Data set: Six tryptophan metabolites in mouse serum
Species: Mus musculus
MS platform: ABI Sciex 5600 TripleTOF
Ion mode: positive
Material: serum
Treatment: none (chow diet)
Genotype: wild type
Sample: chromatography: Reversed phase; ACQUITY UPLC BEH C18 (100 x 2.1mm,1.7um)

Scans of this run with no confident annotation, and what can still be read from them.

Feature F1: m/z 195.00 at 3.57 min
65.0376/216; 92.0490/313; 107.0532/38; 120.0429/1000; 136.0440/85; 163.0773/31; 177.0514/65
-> Likely inorganic or metal-containing ion. A better scan would help confirm this.

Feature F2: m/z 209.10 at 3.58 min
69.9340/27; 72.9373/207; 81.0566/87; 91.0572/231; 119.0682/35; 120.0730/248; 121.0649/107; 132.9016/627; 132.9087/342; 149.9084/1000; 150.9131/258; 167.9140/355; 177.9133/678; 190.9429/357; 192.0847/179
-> Likely inorganic or metal-containing ion.

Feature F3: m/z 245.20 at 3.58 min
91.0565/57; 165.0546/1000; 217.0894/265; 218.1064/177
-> Likely inorganic or metal-containing ion. A better scan would help confirm this.

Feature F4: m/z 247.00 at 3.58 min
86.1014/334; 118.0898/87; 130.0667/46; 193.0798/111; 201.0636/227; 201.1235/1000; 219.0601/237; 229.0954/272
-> Likely inorganic or metal-containing ion. A better scan would help confirm this.

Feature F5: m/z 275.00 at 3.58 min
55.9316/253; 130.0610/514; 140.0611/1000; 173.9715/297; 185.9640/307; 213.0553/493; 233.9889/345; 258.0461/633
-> Likely inorganic or metal-containing ion. A better scan would help confirm this.

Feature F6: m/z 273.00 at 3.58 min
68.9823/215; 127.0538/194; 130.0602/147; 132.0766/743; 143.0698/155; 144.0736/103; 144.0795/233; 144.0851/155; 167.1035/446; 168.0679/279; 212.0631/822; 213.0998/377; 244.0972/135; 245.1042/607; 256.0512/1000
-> Likely inorganic or metal-containing ion. A better scan would help confirm this.

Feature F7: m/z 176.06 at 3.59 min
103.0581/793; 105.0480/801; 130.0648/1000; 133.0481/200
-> Likely inorganic or metal-containing ion. A better scan would help confirm this.

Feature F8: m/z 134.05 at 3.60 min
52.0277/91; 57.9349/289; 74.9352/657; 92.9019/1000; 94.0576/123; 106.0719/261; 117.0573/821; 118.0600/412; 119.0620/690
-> Likely inorganic or metal-containing ion. A better scan would help confirm this.

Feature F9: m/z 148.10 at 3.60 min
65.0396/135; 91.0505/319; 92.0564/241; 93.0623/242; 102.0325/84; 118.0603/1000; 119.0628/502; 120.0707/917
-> Likely inorganic or metal-containing ion. A better scan would help confirm this. The spectrum may be mixed.

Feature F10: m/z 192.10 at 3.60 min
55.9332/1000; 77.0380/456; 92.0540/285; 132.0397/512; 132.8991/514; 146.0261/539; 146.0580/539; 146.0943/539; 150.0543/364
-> Likely inorganic or metal-containing ion. A better scan would help confirm this.

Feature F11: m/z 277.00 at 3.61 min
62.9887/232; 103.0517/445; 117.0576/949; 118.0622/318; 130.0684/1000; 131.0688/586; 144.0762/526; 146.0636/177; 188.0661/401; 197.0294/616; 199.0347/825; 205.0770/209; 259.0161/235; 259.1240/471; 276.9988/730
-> Likely inorganic or metal-containing ion. A better scan would help confirm this.

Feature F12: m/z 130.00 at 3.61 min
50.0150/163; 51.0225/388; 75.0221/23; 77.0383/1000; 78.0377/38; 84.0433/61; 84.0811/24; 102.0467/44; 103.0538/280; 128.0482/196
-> Likely inorganic or metal-containing ion. A better scan would help confirm this.

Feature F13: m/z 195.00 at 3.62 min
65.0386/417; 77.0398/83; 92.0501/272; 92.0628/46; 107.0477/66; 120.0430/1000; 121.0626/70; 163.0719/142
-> Likely inorganic or metal-containing ion. A better scan would help confirm this.

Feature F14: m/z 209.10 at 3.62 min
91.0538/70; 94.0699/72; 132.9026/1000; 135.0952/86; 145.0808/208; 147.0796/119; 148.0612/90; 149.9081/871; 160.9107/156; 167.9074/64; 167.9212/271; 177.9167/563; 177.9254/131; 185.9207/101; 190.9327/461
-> Likely inorganic or metal-containing ion. The spectrum may be mixed.

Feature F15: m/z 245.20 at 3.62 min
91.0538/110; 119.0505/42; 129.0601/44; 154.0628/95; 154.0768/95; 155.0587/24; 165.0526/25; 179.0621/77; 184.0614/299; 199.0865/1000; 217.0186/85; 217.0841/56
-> Likely inorganic or metal-containing ion. A better scan would help confirm this.

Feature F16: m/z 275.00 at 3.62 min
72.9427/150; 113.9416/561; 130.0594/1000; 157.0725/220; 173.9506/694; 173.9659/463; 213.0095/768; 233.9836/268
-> Likely inorganic or metal-containing ion. A better scan would help confirm this.

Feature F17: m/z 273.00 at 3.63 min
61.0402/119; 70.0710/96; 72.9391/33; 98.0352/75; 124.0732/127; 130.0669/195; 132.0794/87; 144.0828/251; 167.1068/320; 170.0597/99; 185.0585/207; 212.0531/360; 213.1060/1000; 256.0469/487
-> Likely inorganic or metal-containing ion. A better scan would help confirm this.

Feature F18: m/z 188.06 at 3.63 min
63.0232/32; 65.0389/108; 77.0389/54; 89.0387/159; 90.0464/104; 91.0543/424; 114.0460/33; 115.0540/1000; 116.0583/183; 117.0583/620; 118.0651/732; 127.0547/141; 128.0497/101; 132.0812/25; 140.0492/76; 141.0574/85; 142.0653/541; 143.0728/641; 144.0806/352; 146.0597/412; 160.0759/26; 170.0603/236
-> Likely inorganic or metal-containing ion. A better scan would help confirm this.

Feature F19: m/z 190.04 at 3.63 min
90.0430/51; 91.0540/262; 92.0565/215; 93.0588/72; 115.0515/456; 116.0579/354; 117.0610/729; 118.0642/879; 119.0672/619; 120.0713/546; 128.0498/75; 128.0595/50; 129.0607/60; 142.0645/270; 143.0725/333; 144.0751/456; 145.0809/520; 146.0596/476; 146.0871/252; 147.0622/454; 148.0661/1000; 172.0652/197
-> Likely inorganic or metal-containing ion. A better scan would help confirm this. The spectrum may be mixed.

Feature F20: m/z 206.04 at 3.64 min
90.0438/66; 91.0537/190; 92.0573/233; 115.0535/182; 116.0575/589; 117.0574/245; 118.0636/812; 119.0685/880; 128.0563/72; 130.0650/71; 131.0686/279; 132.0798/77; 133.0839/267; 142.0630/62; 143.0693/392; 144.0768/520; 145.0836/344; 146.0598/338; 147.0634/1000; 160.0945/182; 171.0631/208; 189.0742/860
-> By mass alone: 130.0650 C9H8N+. The spectrum may be mixed.

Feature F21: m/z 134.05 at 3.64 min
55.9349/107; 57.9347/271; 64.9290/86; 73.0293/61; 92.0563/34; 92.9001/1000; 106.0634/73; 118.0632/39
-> Likely inorganic or metal-containing ion.

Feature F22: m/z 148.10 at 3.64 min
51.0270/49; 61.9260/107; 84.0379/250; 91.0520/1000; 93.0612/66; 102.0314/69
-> Likely inorganic or metal-containing ion. A better scan would help confirm this.
